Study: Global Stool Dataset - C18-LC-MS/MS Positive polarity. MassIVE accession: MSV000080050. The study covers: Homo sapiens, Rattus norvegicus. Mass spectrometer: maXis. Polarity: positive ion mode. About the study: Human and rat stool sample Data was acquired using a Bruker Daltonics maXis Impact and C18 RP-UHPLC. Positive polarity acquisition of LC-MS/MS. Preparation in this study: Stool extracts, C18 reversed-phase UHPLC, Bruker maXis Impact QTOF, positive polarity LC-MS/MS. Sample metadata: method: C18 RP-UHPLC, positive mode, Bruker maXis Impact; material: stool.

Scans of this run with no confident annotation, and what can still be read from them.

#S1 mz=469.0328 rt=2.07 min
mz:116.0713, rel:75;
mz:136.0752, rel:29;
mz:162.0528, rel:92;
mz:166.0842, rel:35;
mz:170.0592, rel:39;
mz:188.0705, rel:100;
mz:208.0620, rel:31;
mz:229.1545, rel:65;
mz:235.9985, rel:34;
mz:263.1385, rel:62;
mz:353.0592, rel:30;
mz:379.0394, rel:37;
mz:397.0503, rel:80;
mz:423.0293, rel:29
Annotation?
Small ions: 116.0713 C5H10NO2+.

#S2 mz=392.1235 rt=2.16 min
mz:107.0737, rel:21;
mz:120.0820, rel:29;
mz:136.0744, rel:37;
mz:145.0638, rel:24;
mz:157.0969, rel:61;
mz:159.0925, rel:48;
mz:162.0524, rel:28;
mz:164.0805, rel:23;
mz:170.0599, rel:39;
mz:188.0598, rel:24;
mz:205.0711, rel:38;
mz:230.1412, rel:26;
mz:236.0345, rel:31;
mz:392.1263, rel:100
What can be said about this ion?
Small ions: 120.0820 C8H10N+. Commonly read as 120.0820 (phenylalanine immonium), though other structures fit.

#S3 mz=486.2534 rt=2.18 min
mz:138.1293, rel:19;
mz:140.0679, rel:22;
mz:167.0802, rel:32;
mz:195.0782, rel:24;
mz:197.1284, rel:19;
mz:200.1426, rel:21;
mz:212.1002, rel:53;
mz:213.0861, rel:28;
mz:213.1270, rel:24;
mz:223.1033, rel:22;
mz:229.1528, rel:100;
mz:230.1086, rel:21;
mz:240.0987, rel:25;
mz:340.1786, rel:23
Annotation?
Small ions: 138.1293 C9H16N+.

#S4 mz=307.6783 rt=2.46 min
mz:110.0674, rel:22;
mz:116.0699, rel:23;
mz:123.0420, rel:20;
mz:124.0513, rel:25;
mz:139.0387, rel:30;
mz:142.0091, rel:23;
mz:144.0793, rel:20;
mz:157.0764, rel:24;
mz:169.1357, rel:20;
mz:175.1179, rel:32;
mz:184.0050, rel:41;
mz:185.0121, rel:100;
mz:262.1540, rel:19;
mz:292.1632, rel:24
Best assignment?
Unknown.

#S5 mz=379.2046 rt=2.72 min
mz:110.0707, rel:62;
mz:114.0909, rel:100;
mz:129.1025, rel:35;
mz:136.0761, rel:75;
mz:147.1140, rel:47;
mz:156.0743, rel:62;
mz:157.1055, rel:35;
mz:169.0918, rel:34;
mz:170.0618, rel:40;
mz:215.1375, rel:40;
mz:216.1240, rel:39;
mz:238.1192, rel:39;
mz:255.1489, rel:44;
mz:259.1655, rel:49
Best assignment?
Unassigned.

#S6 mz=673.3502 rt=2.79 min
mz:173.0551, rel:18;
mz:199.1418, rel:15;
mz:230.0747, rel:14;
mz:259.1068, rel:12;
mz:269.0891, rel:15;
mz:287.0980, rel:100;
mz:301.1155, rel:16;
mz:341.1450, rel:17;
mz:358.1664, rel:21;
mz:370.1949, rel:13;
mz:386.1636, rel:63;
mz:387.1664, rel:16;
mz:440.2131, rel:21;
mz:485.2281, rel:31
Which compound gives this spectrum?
Small ions: 173.0551 C6H9N2O4+.

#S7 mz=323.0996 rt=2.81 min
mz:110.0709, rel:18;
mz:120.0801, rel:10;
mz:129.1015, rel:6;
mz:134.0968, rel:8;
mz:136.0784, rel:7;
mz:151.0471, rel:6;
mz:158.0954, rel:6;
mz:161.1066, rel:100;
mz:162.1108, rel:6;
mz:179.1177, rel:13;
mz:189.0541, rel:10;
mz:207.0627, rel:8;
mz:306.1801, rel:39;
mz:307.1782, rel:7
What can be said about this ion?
Ion formula probably C16H16N2NaO4+. Another ion of the same compound would help confirm this.

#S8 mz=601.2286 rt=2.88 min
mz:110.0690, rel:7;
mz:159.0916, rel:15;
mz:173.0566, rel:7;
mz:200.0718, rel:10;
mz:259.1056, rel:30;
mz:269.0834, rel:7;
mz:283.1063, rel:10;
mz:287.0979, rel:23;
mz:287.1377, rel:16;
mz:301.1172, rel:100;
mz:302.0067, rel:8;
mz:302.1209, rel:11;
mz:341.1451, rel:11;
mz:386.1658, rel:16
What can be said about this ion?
Possibly a dimer of the ion at 301.1172.

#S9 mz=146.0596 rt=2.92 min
mz:91.0514, rel:17;
mz:101.0193, rel:8;
mz:101.0388, rel:19, assignment:C8H5+ (CH3NO lost);
mz:103.0351, rel:10;
mz:107.0503, rel:20, assignment:C7H7O+ (C2HN lost);
mz:109.9844, rel:8;
mz:117.0559, rel:23;
mz:118.0585, rel:10;
mz:127.0357, rel:8;
mz:128.0486, rel:100, assignment:C9H6N+ (H2O lost);
mz:129.0503, rel:26;
mz:130.0624, rel:10;
mz:132.0538, rel:10;
mz:146.0594, rel:46, assignment:C9H8NO+ precursor
Annotation?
The ion is C9H8NO+. Class: Isoquinolines and derivatives. A better scan would help confirm this. Estimated probability 0.92.

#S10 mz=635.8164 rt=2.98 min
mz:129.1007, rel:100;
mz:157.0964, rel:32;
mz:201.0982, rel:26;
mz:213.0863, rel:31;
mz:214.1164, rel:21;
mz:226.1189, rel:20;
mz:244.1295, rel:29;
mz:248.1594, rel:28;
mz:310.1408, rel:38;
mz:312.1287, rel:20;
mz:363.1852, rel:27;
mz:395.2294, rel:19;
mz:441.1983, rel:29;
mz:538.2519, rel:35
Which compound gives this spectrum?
Not annotated.

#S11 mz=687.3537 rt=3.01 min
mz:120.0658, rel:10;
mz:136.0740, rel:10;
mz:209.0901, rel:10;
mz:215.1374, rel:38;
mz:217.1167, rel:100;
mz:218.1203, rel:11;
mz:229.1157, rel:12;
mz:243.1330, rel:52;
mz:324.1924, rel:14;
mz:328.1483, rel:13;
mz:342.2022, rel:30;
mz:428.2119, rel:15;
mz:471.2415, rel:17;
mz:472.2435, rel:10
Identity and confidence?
Small ions: 120.0658 C4H10NO3+.

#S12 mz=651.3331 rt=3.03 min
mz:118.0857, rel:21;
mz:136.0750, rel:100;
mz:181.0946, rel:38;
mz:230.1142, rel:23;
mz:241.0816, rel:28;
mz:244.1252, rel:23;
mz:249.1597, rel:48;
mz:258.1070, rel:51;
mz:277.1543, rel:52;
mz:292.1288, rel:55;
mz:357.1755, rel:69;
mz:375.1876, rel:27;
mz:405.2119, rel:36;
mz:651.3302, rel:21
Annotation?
Small ions: 118.0857 C5H12NO2+.

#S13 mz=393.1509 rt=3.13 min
mz:120.0801, rel:8, assignment:C8H10N+;
mz:129.1010, rel:9;
mz:136.0769, rel:9, assignment:C8H10NO+;
mz:204.0871, rel:8;
mz:216.0876, rel:100;
mz:217.0905, rel:16;
mz:230.1043, rel:16;
mz:240.0873, rel:60;
mz:241.0922, rel:8;
mz:246.0974, rel:17;
mz:268.0845, rel:7;
mz:272.1135, rel:10;
mz:300.1087, rel:58, assignment:C14H14N5O3+ (C2H7NO3 lost);
mz:301.1111, rel:10
Annotation?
Tentatively COC(=O)NC(C(=O)OC)C(O)Cc1c(C)nc2n(C)c3nc[nH]c3c(=O)n12 (C16H20N6O6, [M+H]+). Estimated probability 0.63.
Ranked candidates for C16H20N6O6 [M+H]+: COC(=O)NC(C(=O)OC)C(O)Cc1c(C)nc2n(C)c3nc[nH]c3c(=O)n12: 0.63 | COC(=O)NC(CC(O)c1c(C)nc2n(C)c3nc[nH]c3c(=O)n12)C(=O)OC (in silico): 0.03 | none of these: 0.34

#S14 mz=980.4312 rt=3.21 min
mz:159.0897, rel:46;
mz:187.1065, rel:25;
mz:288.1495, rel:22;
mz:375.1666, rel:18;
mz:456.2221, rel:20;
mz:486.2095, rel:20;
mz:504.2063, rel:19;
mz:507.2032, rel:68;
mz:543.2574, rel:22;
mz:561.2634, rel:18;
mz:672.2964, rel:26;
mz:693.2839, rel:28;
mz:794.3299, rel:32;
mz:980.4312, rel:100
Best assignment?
Not annotated.

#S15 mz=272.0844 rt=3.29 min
mz:119.0599, rel:46, assignment:C7H7N2+;
mz:122.0593, rel:20, assignment:C7H8NO+;
mz:123.0666, rel:13;
mz:140.0694, rel:5;
mz:152.0155, rel:6;
mz:153.0289, rel:5;
mz:154.0312, rel:100, assignment:C7H8NOS+;
mz:155.0340, rel:12;
mz:184.0503, rel:16, assignment:C10H6N3O+ (C4H8S lost);
mz:222.0996, rel:6;
mz:238.0957, rel:7;
mz:239.1044, rel:20;
mz:272.0834, rel:6, assignment:C14H14N3OS+ precursor
Which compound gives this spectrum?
Tentatively Cc1c(CSc2nc3ccccc3[nH]2)[nH]ccc1=O (C14H13N3OS, [M+H]+). Class: Benzimidazoles. Estimated probability 0.68.
Ranked candidates for C14H13N3OS [M+H]+: Cc1c(CSc2nc3ccccc3[nH]2)[nH]ccc1=O: 0.68 | none of these: 0.32
